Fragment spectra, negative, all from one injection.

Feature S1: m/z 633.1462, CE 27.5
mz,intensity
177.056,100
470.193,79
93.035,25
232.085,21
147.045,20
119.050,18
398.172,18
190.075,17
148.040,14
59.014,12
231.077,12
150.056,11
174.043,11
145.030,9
Low-mass fragments fit 150.056 C8H8NO2-, 93.035 C6H5O-, 59.014 C2H3O2-. Often a marker: 93.035 (phenolate); isomers are possible.

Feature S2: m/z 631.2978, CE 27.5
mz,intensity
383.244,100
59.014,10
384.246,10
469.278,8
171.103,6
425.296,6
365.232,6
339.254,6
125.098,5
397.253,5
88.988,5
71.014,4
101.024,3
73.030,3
Ion C30H47O14-, likely [M-H]- of C30H48O14; structure open.

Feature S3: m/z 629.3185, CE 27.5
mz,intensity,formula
467.265,100,
423.276,99,C24H39O6-
629.316,73,precursor
395.280,55,C23H39O5-
381.266,47,C22H37O5-
325.239,32,C19H33O4-
171.103,27,C9H15O3-
59.014,15,C2H3O2-
449.254,14,
424.279,11,
125.097,10,C8H13O-
71.014,10,C3H3O2-
468.266,9,
437.292,6,C25H41O6-
Tentative composition C31H49O13-.

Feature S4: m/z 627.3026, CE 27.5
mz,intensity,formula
211.134,100,C12H19O3-
609.291,53,
179.071,31,C10H11O3-
373.203,22,C22H29O5-
59.014,20,C2H3O2-
135.082,17,C9H11O-
355.191,16,
253.094,13,C9H17O8-
197.082,10,C10H13O4-
71.014,9,C3H3O2-
391.214,9,C22H31O6-
101.025,9,C4H5O3-
610.299,8,
192.067,8,
Tentative composition C31H47O13-.

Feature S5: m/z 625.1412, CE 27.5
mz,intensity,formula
625.141,100,precursor
316.022,57,
271.025,52,
300.028,45,C15H8O7-•
301.035,22,
287.020,15,
255.030,13,
151.004,12,
317.030,10,
178.999,8,
243.030,8,C13H7O5-
214.028,5,
259.025,5,C13H7O6-
463.088,4,C21H19O12-
Tentative composition C27H29O17-. The call may need more than this one scan.
Structure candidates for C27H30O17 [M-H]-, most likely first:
- 25% q-Gal-glu, O=c1c(OC2OC(CO)C(O)C(O)C2O)c(-c2ccc(O)c(O)c2)oc2cc(OC3OC(CO)C(O)C(O)C3O)cc(O)c12
- 75% something else

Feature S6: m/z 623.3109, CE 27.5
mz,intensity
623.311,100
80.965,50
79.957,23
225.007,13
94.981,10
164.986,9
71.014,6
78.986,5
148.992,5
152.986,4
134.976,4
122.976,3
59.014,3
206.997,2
Low-mass fragments fit 71.014 C3H3O2-, 59.014 C2H3O2-.

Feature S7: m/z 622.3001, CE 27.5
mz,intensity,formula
78.959,100,O3P-
171.006,68,C3H8O6P-
96.970,6,H2O4P-
622.298,5,precursor
283.191,5,
169.124,5,C10H17O2-
229.144,4,
80.965,3,
211.134,2,
241.181,2,
69.947,1,
280.155,1,
61.988,1,
167.144,1,
A weak lead: PS 22:2;O2, C28H50NO12P, [M-H]-.

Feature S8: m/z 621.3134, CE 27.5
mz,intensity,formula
373.260,100,C20H37O6-
201.113,36,C10H17O4-
223.134,29,C13H19O3-
59.014,17,C2H3O2-
397.135,15,
71.014,10,C3H3O2-
89.025,9,C3H5O3-
374.263,9,
125.097,9,C8H13O-
415.145,9,
101.024,8,C4H5O3-
171.102,8,C9H15O3-
113.024,5,C5H5O3-
73.030,4,C3H5O2-
Tentative composition C29H49O14-.

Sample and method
Study organism: Nephrolepis auriculata
Acquired on: Q Exactive
Data set: Reference metabolome of Nephrolepis auriculata, several tissues, redundant spectra removed
